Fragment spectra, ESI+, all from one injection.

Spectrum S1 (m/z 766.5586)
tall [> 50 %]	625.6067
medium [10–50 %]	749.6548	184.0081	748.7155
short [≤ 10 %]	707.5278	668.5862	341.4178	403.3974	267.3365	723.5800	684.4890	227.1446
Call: Tentative composition C40H81NO10P+. Much of the strong signal is not assigned to this ion. Retention 2983 s.

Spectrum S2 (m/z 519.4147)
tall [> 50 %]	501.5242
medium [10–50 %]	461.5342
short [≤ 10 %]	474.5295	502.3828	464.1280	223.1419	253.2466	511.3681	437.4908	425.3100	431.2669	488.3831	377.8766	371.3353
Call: Tentative composition C31H55N2O4+. A better scan would help confirm this. Retention 2983 s.

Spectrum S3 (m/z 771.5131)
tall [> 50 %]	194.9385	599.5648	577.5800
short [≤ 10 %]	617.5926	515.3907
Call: Tentative composition C40H77NaO10P+. This ion alone may not settle the call. Retention 2986 s.

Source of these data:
Source: Homo sapiens
Instrument: LTQ Orbitrap Velos
Material: Calu-3 2B4 cells
Treatment: MERS-CoV delta4b mutant infection
Method: lipidomics, positive mode
Time: 12 hours
Dataset: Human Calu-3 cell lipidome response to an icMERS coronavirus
